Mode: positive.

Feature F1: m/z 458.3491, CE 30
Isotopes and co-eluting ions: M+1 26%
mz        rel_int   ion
57.070    287       C4H9+
59.050    74        C3H7O+
71.086    499       C5H11+
85.101    280       C6H13+
89.060    999
121.065   704       C8H9O+
133.086   445
147.080   119       C10H11O+
165.091   420       C10H13O2+
209.118   117       C12H17O3+
247.207   214       C17H27O+
248.210   69
291.232   186
315.178   84
Interpretation: [M+NH4]+ of C25H44O6; a weak lead is CCCCCCCCCc1ccc(OCCOCCOCCOCCOCCO)cc1 or something close to it. Class: Benzene and substituted derivatives. It comes off at 422 s.
Structure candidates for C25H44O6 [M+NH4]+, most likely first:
- CCCCCCCCCc1ccc(OCCOCCOCCOCCOCCO)cc1, p=0.17
- CCCCCCC(C)(C)c1ccc(OCCOCCOCCOCCOCCO)cc1, p=0.13
- not listed, p=0.70

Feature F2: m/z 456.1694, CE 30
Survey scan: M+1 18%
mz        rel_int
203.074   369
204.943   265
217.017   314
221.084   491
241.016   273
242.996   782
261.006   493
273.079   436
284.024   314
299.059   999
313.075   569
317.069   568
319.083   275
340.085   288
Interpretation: Formula: undetermined. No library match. It comes off at 422 s.

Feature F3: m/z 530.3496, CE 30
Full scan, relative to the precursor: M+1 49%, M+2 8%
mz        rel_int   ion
57.070    69        C4H9+
69.034    48        C4H5O+
69.070    55        C5H9+
85.065    126       C5H9O+
89.060    70
111.081   109       C7H11O+
127.076   83        C7H11O2+
133.102   999       C10H13+
134.105   87
149.097   316       C10H13O+
153.091   141       C9H13O2+
171.102   300       C9H15O3+
189.113   113       C9H17O4+
363.164   58
Interpretation: Ion C31H48NO6+, likely [M+NH4]+ of C31H44O6; structure open. Class: Benzene and substituted derivatives. It comes off at 424 s.

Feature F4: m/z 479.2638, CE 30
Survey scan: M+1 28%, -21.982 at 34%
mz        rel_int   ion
59.049    67        C3H7O+
156.055   999
157.062   330       C9H10NaO+
183.082   113
184.090   53
197.082   55
205.030   132       C9H10NaO2S+
206.038   119
317.156   179       C17H26NaO2S+
318.163   970       C17H27NaO2S+•
319.168   164
367.138   336       C17H28NaO3S2+
368.140   56
479.263   336       C25H44NaO3S2+ (precursor)
Interpretation: Ion formula probably C25H44NaO3S2+. It comes off at 424 s.

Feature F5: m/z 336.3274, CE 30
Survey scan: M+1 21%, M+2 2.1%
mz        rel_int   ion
55.054    336       C4H7+
57.070    369       C4H9+
67.054    362       C5H7+
69.070    749       C5H9+
81.070    812       C6H9+
83.086    781       C6H11+
95.086    999       C7H11+
97.101    713       C7H13+
109.101   658       C8H13+
121.102   315       C9H13+
123.117   418       C9H15+
135.117   309       C10H15+
301.290   303       C22H37+ loss of H2O + NH3
319.301   650       C22H39O+ loss of NH3
Interpretation: Tentatively the lipid FA 22:2 amide (C22H41NO, [M+H]+). It comes off at 424 s.

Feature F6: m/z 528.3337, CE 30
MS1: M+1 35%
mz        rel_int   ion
57.070    89        C4H9+
59.049    67        C3H7O+
85.065    138       C5H9O+
89.060    248
103.039   92        C4H7O3+
111.081   91        C7H11O+
127.076   80        C7H11O2+
133.087   129
133.101   999       C10H13+
134.105   72
149.097   309       C10H13O+
153.091   119       C9H13O2+
171.102   235       C9H15O3+
189.113   99        C9H17O4+
Interpretation: Ion formula probably C31H46NO6+. It comes off at 425 s.

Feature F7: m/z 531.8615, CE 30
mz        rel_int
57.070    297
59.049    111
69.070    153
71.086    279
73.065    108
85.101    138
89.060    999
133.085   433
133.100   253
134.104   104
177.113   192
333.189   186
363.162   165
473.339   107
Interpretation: Likely multiply charged ion. This ion alone may not settle the call. The spectrum may be mixed. It comes off at 426 s.

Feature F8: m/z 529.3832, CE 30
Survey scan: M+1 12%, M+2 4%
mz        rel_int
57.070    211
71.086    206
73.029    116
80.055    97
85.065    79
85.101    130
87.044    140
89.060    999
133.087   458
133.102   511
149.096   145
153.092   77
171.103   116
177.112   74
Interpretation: Likely multiply charged ion. This ion alone may not settle the call. It comes off at 427 s.

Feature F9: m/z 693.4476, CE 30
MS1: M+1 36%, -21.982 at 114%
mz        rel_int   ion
77.055    158
81.070    319       C6H9+
83.085    160       C6H11+
85.101    187       C6H13+
89.060    294
93.070    166       C7H9+
95.086    430       C7H11+
109.102   302       C8H13+
120.966   999
121.101   235       C9H13+
123.117   175       C9H15+
573.490   792
574.491   200
595.471   606       C37H64NaO4+ loss of H3PO4
Interpretation: Composition C37H67NaO8P+; not identified further. It comes off at 427 s.

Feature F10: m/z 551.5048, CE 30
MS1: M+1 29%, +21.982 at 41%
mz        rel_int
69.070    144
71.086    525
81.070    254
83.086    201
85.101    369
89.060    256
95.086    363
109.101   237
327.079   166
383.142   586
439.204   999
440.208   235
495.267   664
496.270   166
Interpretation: Composition C35H67O4+; not identified further. It comes off at 427 s.

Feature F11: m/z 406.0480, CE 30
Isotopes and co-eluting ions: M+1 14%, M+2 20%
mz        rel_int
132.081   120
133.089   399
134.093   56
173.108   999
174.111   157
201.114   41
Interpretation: Fragments with one fitting formula: 173.108 C11H13N2+, 132.081 C9H10N+. Formula: undetermined. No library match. It comes off at 428 s.

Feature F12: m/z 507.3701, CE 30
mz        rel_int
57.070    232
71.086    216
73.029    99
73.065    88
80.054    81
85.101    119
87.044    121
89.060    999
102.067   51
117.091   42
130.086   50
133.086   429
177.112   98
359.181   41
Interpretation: Likely multiply charged ion. This ion alone may not settle the call. The spectrum may be mixed. It comes off at 428 s.

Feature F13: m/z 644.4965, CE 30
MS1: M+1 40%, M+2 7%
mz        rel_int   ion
87.044    78        C4H7O2+
89.060    999       C4H9O2+
133.086   554       C6H13O3+
177.113   97        C8H17O4+
551.204   60
Interpretation: Ion C32H70NO11+, likely [M+NH4]+ of C32H66O11; structure open. Class: Organooxygen compounds. It comes off at 429 s.
Structure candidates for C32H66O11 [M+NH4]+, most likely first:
- CCCCCCCCCCCCOCCOCCOCCOCCOCCOCCOCCOCCOCCOCCO, p=0.37
- CC(C)CC(C)CC(CC(C)C)OCCOCCOCCOCCOCCOCCOCCOCCOCCOCCO, p=0.06
- CCCCCCCCCCC(C)OCCOCCOCCOCCOCCOCCOCCOCCOCCOCCO (in silico), p=0.04
- not listed, p=0.53

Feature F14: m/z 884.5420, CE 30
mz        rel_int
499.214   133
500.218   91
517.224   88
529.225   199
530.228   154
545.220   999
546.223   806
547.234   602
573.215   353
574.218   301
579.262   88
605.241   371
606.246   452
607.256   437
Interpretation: [M+H]+ of C55H70N4O6; a weak lead is C=CC1=C(C=O)c2cc3[nH]c(cc4nc(c5c6[nH]c(cc1n2)c(C)c6C(=O)C5C(=O)OC)C(CCC(=O)OCC=C(C)CCCC(C)CCCC(C)CCCC(C)C)C4C)c(C)c3C=C or something close to it. Class: Tetrapyrroles and derivatives. What was isolated is the M+1 isotope of that ion. It comes off at 430 s.

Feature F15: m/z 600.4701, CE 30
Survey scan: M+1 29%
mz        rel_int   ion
67.054    206       C5H7+
69.070    87        C5H9+
81.070    331       C6H9+
83.086    74        C6H11+
87.045    77        C4H7O2+
89.060    999       C4H9O2+
93.070    103       C7H9+
95.086    279       C7H11+
97.101    69        C7H13+
109.101   145       C8H13+
121.065   168       C8H9O+
121.101   80        C9H13+
133.086   559       C6H13O3+
177.112   89        C8H17O4+
Interpretation: [M+NH4]+ of C30H62O10; a weak lead is Polidocanol, CCCCCCCCCCCCOCCOCCOCCOCCOCCOCCOCCOCCOCCO or something close to it. It comes off at 430 s.

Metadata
MS platform: Thermo Orbitrap Exploris 120
Sample metadata: material: sterilized milk culture; treatment: thermophilic isolate inoculated, 55 C for 48 hours; strain: isolate FR1; method: positive ion mode; group: thermophile; chromatography: Reversed phase; ACQUITY UPLC HSS T3 (150 x 2.1mm,1.8um)
Title: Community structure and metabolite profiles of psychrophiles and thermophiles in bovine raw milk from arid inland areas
